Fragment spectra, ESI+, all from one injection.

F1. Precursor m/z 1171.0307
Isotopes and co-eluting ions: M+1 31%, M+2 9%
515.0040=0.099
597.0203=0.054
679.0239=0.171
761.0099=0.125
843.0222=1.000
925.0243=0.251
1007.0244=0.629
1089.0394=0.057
Probably not a sample metabolite as such: salt cluster ion, C28H42O28Na15+. RT = 5.2 min

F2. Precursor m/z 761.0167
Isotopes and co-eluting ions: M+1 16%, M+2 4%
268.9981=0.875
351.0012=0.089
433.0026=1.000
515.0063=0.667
Probably not a sample metabolite as such: salt cluster ion, C18H27O18Na10+. RT = 5.2 min

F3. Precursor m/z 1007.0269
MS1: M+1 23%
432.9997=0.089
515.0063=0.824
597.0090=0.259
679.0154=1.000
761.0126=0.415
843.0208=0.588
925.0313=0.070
Probably not a sample metabolite as such: salt cluster ion, C24H36O24Na13+. RT = 5.2 min

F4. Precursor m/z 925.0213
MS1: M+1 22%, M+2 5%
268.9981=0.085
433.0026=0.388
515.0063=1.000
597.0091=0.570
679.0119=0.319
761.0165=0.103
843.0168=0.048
Probably not a sample metabolite as such: salt cluster ion, C22H33O22Na12+. RT = 5.2 min

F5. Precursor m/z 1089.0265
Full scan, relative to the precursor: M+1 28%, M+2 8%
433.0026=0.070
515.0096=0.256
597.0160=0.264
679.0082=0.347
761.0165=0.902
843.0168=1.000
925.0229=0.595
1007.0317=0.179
Probably not a sample metabolite as such: salt cluster ion, C26H39O26Na14+. RT = 5.2 min

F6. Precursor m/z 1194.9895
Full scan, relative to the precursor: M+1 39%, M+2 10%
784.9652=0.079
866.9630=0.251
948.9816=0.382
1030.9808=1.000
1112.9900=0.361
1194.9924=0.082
Probably not a sample metabolite as such: salt cluster ion, C26H42O30Na14K+. RT = 5.2 min

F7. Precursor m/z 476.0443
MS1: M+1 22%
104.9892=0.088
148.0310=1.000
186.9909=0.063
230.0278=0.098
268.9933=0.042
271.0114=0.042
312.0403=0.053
Candidate ion formulas, none certain: C12H20N3O13P2+ 0.24. RT = 5.3 min

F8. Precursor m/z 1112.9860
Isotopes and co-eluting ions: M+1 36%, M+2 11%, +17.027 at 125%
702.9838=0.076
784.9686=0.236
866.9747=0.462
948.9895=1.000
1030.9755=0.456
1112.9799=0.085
Probably not a sample metabolite as such: salt cluster ion, C24H39O28Na13K+. This scan alone may not settle the call. RT = 5.3 min

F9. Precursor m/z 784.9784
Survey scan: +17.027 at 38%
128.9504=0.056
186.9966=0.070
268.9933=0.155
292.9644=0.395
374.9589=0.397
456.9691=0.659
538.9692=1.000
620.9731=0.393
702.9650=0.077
Probably not a sample metabolite as such: salt cluster ion, C16H27O20Na9K+. RT = 5.4 min

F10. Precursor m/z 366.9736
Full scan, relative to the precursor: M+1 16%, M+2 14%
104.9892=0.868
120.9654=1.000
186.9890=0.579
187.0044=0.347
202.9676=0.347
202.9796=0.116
Probably not a sample metabolite as such: salt cluster ion, C6H12O10PNa4+. This scan alone may not settle the call. RT = 5.4 min

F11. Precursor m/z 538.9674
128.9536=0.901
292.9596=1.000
Likely inorganic or metal-containing ion. RT = 5.4 min

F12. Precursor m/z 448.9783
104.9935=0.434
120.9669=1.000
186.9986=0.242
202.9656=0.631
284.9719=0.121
Likely inorganic or metal-containing ion. RT = 5.4 min

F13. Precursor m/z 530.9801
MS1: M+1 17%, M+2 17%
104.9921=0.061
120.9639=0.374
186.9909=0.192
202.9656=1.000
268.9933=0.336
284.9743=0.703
Likely inorganic or metal-containing ion. RT = 5.4 min

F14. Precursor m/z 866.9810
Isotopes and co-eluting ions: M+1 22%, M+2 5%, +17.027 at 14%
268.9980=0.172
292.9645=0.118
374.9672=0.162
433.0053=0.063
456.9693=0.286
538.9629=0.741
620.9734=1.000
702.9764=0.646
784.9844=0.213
Probably not a sample metabolite as such: salt cluster ion, C18H28O20F3Na9K+. RT = 5.4 min

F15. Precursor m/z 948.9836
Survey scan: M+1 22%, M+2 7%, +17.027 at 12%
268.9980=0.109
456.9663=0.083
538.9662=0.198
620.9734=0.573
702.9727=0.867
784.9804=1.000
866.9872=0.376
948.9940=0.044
Probably not a sample metabolite as such: salt cluster ion, C20H33O24Na11K+. RT = 5.4 min

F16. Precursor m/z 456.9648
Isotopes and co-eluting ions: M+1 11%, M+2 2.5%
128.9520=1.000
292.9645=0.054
Likely inorganic or metal-containing ion. This scan alone may not settle the call. RT = 5.4 min

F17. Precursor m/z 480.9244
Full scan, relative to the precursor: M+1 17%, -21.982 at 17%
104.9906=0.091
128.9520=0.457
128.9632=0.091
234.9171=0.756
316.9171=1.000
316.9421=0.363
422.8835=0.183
Likely inorganic or metal-containing ion. RT = 5.4 min

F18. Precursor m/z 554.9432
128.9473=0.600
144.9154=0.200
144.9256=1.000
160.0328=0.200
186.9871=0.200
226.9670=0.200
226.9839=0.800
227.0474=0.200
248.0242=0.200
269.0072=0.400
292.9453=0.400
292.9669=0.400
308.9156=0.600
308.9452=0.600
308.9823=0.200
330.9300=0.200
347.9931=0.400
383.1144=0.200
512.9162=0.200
Likely inorganic or metal-containing ion. The spectrum may be mixed. RT = 5.4 min

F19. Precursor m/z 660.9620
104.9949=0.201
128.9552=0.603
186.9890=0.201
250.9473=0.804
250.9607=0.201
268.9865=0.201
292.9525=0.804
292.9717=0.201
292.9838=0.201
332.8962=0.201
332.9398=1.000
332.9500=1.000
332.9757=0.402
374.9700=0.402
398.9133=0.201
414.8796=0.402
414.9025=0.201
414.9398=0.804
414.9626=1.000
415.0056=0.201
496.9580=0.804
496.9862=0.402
Likely inorganic or metal-containing ion. RT = 5.4 min

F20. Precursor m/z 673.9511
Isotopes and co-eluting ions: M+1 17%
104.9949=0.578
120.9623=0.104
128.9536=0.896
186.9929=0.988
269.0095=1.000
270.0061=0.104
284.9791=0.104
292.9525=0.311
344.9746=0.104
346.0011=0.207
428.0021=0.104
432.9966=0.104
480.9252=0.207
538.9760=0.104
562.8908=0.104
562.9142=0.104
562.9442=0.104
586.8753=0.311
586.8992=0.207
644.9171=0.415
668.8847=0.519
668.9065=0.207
Likely inorganic or metal-containing ion. RT = 5.4 min

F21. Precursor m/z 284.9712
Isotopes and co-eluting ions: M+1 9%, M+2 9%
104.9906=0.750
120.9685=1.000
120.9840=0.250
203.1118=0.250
Likely inorganic or metal-containing ion. This scan alone may not settle the call. RT = 5.5 min

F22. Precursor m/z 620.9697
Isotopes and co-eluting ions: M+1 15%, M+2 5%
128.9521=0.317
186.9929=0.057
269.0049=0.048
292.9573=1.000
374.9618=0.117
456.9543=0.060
Likely inorganic or metal-containing ion. RT = 5.5 min

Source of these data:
Species: Homo sapiens
Instrument: ABI Sciex 6600 TripleTOF
Run details: material: Cultured cells; genotype: wild type; strain: PLC/PRF/5 (PLC) hepatocellular carcinoma cell line; chromatography: HILIC; ACQUITY UPLC BEH Amide (100 x 2.1mm,1.7um)
Study: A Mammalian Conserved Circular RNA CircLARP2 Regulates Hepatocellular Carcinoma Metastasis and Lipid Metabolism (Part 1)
